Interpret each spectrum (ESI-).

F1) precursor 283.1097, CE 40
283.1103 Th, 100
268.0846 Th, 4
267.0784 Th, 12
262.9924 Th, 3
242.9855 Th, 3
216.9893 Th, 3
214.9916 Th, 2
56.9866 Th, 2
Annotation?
Formula candidates: C16H15N2O3- (40% of fragment height); C14H20O4P- (40% of fragment height). The spectrum may be mixed. Observed at 643 s.

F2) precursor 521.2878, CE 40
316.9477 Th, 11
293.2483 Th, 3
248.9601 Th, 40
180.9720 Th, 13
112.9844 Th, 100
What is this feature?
Ion formula probably C25H46O9P-. Much of the strong signal is not assigned to this ion. The spectrum may be mixed. Observed at 643 s.

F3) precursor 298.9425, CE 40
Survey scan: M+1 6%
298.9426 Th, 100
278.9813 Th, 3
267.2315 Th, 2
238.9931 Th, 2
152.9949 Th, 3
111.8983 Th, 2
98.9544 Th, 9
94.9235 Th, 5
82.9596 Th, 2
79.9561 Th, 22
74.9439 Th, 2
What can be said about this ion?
Reads as inorganic or metal-containing ion. Estimated probability 0.80. Observed at 644 s.

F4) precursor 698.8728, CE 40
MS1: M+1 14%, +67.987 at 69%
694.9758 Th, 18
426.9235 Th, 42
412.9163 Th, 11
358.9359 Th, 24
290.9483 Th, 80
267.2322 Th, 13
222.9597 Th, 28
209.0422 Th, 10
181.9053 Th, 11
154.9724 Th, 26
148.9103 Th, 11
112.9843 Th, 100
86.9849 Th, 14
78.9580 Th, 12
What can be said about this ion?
Reads as inorganic or metal-containing ion. Estimated probability 0.80. Observed at 644 s.

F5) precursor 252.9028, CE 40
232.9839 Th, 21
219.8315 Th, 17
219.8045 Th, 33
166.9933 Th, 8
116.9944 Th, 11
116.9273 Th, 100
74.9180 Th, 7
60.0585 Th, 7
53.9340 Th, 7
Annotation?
Reads as inorganic or metal-containing ion. Estimated probability 0.80. The spectrum may be mixed. Observed at 644 s.

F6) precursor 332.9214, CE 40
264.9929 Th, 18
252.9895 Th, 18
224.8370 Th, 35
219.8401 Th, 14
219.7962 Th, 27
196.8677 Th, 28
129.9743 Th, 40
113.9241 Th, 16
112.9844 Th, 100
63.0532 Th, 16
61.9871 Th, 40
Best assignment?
Reads as inorganic or metal-containing ion. Estimated probability 0.80. The spectrum may be mixed. Observed at 644 s.

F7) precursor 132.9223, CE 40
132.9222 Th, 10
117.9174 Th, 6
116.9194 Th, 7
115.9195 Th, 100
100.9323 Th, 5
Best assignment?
Reads as inorganic or metal-containing ion. This scan alone may not settle the call. Estimated probability 0.73. Observed at 645 s.

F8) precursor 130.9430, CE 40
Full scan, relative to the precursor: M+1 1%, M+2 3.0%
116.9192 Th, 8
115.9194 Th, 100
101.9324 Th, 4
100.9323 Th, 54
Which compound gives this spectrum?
Reads as inorganic or metal-containing ion. Estimated probability 0.80. Observed at 646 s.

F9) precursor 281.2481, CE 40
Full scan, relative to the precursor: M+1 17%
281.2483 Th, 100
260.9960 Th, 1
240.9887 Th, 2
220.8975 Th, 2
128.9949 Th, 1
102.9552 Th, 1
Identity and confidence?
Ion formula probably C18H33O2-. Possibly formed in the source. Observed at 646 s.

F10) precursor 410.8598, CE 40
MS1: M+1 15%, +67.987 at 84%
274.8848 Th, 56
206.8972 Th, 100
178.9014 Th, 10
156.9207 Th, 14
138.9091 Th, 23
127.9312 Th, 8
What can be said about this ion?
Reads as inorganic or metal-containing ion. Estimated probability 0.80. Observed at 646 s.

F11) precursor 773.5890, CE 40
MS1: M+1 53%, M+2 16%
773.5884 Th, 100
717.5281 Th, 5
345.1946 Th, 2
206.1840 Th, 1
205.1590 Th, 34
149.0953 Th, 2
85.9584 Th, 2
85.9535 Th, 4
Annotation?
[M-H]- of C54H78O3; a weak lead is Irganox 1330, Cc1c(Cc2cc(C(C)(C)C)c(O)c(C(C)(C)C)c2)c(C)c(Cc2cc(C(C)(C)C)c(O)c(C(C)(C)C)c2)c(C)c1Cc1cc(C(C)(C)C)c(O)c(C(C)(C)C)c1 or something close to it. This scan alone may not settle the call. Estimated probability 0.67. Observed at 647 s.
Assigned peaks: m/z 149.0953 C10H13O-; m/z 205.1590 C14H21O-; m/z 717.5281 C50H69O3- loss of C4H8; m/z 773.5884 C54H77O3- (precursor)
Structure candidates for C54H78O3 [M-H]-, most likely first: Irganox 1330, Cc1c(Cc2cc(C(C)(C)C)c(O)c(C(C)(C)C)c2)c(C)c(Cc2cc(C(C)(C)C)c(O)c(C(C)(C)C)c2)c(C)c1Cc1cc(C(C)(C)C)c(O)c(C(C)(C)C)c1 (0.24); Cc1c(Cc2c(C(C)(C)C)cc(O)cc2C(C)(C)C)c(C)c(Cc2c(C(C)(C)C)cc(O)cc2C(C)(C)C)c(C)c1Cc1c(C(C)(C)C)cc(O)cc1C(C)(C)C (0.03); none of these (0.73)

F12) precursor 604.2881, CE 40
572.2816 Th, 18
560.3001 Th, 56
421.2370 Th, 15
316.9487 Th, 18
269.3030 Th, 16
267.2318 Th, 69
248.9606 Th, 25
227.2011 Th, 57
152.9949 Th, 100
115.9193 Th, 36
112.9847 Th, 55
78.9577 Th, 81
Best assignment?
Ion formula probably C28H47NO11P-. The spectrum may be mixed. Observed at 647 s.
Assigned peaks: m/z 78.9577 O3P-; m/z 152.9949 C3H6O5P-; m/z 227.2011 C14H27O2-; m/z 267.2318 C17H31O2-; m/z 560.3001 C27H47NO9P- loss of CO2

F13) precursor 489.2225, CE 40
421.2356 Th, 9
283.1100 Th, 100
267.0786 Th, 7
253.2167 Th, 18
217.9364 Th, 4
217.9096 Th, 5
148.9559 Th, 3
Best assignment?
Ion formula probably C21H39NaO9P-. This ion alone may not settle the call. The spectrum may be mixed. Observed at 648 s.

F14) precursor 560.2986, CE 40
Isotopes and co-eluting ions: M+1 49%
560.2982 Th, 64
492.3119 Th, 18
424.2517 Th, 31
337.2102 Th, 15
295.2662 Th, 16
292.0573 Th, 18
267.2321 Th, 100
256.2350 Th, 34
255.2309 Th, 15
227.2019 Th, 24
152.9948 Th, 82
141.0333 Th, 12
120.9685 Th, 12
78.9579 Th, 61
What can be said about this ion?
C27H47NO9P-; most likely C27H48NO9P as [M-H]-. No structure assigned. Estimated probability 0.70. Observed at 649 s.
Assigned peaks: m/z 78.9579 O3P-; m/z 120.9685 C2H2O4P-; m/z 152.9948 C3H6O5P-; m/z 227.2019 C14H27O2-; m/z 255.2309 C16H31O2-; m/z 267.2321 C17H31O2-; m/z 292.0573 C10H15NO7P-; m/z 560.2982 C27H47NO9P- (precursor)

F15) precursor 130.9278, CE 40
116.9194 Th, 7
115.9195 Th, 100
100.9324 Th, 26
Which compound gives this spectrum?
Reads as inorganic or metal-containing ion. Estimated probability 0.80. The spectrum may be mixed. Observed at 650 s.

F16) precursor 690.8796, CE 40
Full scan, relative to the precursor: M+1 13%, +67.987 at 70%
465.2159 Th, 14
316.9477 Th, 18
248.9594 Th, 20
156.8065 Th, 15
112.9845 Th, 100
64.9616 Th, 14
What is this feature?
Reads as inorganic or metal-containing ion. Estimated probability 0.80. Observed at 650 s.

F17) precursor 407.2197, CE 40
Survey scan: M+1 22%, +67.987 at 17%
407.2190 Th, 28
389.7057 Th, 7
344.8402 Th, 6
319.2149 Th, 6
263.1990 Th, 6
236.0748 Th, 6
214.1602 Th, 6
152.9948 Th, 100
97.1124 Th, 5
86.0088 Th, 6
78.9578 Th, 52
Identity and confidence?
Probably LPA 16:1, C19H37O7P, as [M-H]-. Estimated probability 0.74. Observed at 650 s.
Assigned peaks: m/z 78.9578 O3P-; m/z 152.9948 C3H6O5P-; m/z 263.1990 C17H27O2-; m/z 407.2190 C19H36O7P- (precursor)

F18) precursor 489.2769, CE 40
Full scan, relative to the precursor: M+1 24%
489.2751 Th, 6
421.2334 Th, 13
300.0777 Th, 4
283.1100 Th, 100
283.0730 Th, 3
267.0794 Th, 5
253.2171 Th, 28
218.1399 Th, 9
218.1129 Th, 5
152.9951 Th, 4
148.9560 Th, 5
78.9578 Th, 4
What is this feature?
Ion formula probably C28H42O5P-. Estimated probability 0.67. Observed at 651 s.
Assigned peaks: m/z 78.9578 O3P-; m/z 253.2171 C16H29O2-; m/z 283.1100 C14H20O4P-; m/z 489.2751 C28H42O5P- (precursor)

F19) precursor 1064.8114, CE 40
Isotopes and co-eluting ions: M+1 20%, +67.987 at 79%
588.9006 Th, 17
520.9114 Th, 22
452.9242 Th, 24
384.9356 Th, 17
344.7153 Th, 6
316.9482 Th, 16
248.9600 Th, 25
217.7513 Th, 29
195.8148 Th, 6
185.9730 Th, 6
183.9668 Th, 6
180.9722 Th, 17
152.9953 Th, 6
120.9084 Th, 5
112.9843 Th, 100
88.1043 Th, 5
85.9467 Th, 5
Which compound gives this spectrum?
Reads as salt cluster ion (C16H12O28F6Na13-). Estimated probability 0.74. Observed at 651 s.

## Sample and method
Species: Edwardsiella tarda
MS platform: Agilent 6470A
This injection: medium: M9 minimal medium; time: 5 h; material: Bacterial cells; strain: ATCC 15947; treatment: exogenous L-arginine; sample source: Wild-type
Dataset: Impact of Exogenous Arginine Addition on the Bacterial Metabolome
